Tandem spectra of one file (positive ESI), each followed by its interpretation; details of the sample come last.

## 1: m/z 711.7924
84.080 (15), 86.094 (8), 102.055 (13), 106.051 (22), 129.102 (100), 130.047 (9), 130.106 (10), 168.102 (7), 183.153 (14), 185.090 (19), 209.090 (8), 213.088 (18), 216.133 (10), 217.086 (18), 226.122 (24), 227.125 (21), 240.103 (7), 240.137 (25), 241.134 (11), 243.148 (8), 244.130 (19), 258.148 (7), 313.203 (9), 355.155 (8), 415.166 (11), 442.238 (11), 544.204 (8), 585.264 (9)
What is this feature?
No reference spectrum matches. No formula scored well. Low-mass fragments fit 168.102 C9H14NO2+, 102.055 C4H8NO2+, 84.080 C5H10N+. Observed at 215 s.

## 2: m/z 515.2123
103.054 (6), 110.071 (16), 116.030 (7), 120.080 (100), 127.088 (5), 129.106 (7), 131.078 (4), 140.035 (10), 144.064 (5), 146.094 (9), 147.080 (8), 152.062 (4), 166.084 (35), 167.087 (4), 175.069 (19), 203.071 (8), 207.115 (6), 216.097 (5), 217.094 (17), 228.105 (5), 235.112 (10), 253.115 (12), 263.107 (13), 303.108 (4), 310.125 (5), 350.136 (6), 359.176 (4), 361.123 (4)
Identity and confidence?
Ion formula probably C25H31N4O8+. (p = 0.56). Observed at 208 s.
Chance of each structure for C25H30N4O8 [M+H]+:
0.07 NC(CO)C(=O)NC(Cc1ccccc1)C(=O)NC(Cc1ccccc1)C(=O)NC(CC(=O)O)C(=O)O
0.04 NC(Cc1ccccc1)C(=O)NC(CC(=O)O)C(=O)NC(CO)C(=O)NC(Cc1ccccc1)C(=O)O (in silico)
0.89 none of these
Peak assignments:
361.123 = C19H21O7+
359.176 = C23H23N2O2+
350.136 = C21H20NO4+
263.107 = C18H15O2+
253.115 = C12H17N2O4+
235.112 = C17H15O+
216.097 = C8H14N3O4+
207.115 = C16H15+
175.069 = C6H11N2O4+
166.084 = C9H12NO2+
147.080 = C10H11O+
144.064 = C6H10NO3+
120.080 = C8H10N+
110.071 = C5H8N3+
103.054 = C8H7+

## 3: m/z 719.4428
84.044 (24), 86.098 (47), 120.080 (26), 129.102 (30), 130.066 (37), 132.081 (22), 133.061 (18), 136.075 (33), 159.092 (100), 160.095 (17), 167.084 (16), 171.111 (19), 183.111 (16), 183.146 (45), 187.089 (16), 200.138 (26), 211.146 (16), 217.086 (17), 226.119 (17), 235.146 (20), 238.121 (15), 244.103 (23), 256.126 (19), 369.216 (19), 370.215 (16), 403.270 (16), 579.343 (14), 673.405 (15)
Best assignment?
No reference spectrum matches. No formula scored well. Low-mass fragments fit 136.075 C8H10NO+, 132.081 C9H10N+, 129.102 C6H13N2O+, 120.080 C8H10N+, 84.044 C4H6NO+. Often a marker: 136.075 (tyrosine immonium), 120.080 (phenylalanine immonium), 84.044 (glutamate or glutamine fragment); isomers are possible. Observed at 361 s.

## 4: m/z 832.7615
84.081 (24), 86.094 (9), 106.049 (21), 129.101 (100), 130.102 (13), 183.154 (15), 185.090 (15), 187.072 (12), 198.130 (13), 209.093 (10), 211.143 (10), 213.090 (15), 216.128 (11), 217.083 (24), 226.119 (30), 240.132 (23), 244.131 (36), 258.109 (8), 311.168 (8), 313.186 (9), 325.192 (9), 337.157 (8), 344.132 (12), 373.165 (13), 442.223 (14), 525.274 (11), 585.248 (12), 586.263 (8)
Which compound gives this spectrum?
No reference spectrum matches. No formula scored well. Low-mass fragments fit 106.049 C3H8NO3+, 84.081 C5H10N+. Often a marker: 84.081 (lysine or pipecolate immonium); isomers are possible. Observed at 217 s.

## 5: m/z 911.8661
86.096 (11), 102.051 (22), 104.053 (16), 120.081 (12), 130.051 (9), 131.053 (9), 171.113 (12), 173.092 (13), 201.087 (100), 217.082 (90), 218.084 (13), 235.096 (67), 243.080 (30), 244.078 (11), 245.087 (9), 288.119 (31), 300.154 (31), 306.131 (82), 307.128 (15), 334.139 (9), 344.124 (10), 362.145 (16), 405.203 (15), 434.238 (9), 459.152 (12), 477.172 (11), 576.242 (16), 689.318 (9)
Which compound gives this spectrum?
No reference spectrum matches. No formula scored well. Low-mass fragments fit 120.081 C8H10N+, 86.096 C5H12N+. Observed at 308 s.

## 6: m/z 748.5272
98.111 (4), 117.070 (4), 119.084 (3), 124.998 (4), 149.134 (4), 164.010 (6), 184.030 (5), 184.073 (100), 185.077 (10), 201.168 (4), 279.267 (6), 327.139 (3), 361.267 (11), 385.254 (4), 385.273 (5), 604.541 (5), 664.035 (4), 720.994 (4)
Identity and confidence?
Ion formula probably C43H75NO7P+. (p = 0.71). Observed at 512 s.
Peak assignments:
604.541 = C42H70NO+
385.273 = C25H37O3+
279.267 = C19H35O+
164.010 = C4H7NO4P+
124.998 = C2H6O4P+

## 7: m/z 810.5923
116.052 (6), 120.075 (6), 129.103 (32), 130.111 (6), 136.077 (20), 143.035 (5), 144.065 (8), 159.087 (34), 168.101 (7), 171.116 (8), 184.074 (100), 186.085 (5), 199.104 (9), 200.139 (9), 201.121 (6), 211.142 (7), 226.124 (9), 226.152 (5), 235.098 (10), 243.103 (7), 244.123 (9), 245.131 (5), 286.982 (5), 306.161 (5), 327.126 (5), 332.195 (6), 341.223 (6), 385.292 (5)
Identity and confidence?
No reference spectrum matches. No formula scored well. Low-mass fragments fit 171.116 C13H15+, 144.065 C6H10NO3+, 129.103 C6H13N2O+. Observed at 380 s.

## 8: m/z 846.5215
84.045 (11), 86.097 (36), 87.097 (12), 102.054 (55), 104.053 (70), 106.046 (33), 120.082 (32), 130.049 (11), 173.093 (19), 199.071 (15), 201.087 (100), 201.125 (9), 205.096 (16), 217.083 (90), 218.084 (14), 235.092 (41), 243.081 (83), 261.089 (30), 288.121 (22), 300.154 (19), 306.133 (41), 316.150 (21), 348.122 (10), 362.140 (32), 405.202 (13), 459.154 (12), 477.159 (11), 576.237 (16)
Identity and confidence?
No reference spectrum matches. No formula scored well. Low-mass fragments fit 130.049 C5H8NO3+, 102.054 C4H8NO2+, 86.097 C5H12N+. Often a marker: 86.097 (leucine or isoleucine immonium); isomers are possible. Observed at 303 s.

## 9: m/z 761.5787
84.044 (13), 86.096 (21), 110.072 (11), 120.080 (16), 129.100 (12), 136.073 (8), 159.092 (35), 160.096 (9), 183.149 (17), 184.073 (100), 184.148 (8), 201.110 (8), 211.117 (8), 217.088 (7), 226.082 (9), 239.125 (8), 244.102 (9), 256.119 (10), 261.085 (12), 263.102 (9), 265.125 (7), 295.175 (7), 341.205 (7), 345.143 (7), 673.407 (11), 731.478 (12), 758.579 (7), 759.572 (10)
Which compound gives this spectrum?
Ion formula probably C41H82N2O8P+. Observed at 368 s.
Peak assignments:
239.125 = C13H19O4+
226.082 = C7H17NO5P+
201.110 = C10H17O4+
183.149 = C10H19N2O+
120.080 = C8H10N+
86.096 = C5H12N+
84.044 = C4H6NO+

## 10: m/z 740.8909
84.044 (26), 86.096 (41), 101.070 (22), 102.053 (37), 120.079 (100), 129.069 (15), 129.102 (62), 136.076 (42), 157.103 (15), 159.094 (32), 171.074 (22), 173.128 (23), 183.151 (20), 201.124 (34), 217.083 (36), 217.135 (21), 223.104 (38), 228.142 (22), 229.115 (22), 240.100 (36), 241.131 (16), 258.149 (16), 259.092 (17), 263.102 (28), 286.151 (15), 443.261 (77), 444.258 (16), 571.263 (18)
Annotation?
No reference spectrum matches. No formula scored well. Low-mass fragments fit 136.076 C8H10NO+, 129.102 C6H13N2O+, 129.069 C10H9+, 102.053 C4H8NO2+, 101.070 C4H9N2O+, 86.096 C5H12N+, 84.044 C4H6NO+. Often a marker: 136.076 (tyrosine immonium), 86.096 (leucine or isoleucine immonium), 84.044 (glutamate or glutamine fragment); isomers are possible. Observed at 317 s.

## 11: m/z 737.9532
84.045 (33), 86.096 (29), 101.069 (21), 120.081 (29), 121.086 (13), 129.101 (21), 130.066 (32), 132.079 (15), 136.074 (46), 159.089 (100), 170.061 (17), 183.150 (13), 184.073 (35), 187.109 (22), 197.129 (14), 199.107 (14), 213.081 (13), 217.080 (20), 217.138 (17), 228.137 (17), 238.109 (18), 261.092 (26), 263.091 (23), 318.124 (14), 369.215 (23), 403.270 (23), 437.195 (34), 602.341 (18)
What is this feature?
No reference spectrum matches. No formula scored well. Low-mass fragments fit 86.096 C5H12N+, 84.045 C4H6NO+. Often a marker: 84.045 (glutamate or glutamine fragment); isomers are possible. Observed at 360 s.

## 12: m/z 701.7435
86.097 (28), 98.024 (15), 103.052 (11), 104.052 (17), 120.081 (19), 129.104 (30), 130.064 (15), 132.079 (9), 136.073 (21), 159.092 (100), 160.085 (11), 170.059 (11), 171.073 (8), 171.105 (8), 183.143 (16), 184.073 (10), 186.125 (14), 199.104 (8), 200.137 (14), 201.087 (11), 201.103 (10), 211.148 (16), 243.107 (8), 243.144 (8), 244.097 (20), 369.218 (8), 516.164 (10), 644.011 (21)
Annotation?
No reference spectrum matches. No formula scored well. Low-mass fragments fit 130.064 C9H8N+, 120.081 C8H10N+, 98.024 C4H4NO2+, 86.097 C5H12N+. Often a marker: 120.081 (phenylalanine immonium); isomers are possible. Observed at 363 s.

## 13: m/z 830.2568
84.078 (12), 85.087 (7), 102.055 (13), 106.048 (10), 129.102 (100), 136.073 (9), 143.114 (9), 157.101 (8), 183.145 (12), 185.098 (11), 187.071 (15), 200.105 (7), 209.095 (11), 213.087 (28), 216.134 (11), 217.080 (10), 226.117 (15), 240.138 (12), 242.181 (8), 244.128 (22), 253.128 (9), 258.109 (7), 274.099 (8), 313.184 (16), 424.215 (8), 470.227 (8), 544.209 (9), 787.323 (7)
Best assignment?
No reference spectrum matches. No formula scored well. Low-mass fragments fit 157.101 C12H13+, 106.048 C3H8NO3+, 102.055 C4H8NO2+. Observed at 223 s.

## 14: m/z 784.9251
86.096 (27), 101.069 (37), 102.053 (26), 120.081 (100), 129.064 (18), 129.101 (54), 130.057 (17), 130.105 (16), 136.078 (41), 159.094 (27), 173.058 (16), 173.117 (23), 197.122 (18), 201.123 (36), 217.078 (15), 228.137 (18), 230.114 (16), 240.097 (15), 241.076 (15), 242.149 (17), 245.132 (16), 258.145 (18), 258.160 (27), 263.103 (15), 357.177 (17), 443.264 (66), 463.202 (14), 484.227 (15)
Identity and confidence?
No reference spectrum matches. No formula scored well. Low-mass fragments fit 120.081 C8H10N+, 101.069 C4H9N2O+, 86.096 C5H12N+. Often a marker: 120.081 (phenylalanine immonium); isomers are possible. Observed at 319 s.

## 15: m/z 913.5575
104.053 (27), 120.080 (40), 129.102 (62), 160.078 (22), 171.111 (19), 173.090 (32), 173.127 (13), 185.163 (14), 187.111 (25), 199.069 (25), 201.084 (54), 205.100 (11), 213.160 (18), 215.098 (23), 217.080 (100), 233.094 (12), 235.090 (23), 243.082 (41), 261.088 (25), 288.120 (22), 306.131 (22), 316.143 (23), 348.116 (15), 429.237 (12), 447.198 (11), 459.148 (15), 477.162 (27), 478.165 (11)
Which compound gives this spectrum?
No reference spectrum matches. No formula scored well. Low-mass fragments fit 120.080 C8H10N+. Often a marker: 120.080 (phenylalanine immonium); isomers are possible. Observed at 309 s.

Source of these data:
Species: Mus musculus
MS platform: maXis
Extract: methanol-water (7:3)
Background: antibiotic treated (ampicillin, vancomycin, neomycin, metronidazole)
Treatment: gavage of Taurocholic acid
Method: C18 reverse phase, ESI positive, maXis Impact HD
Material: esophagus
Health: healthy
Project: Antibiotic Mice All Tissue
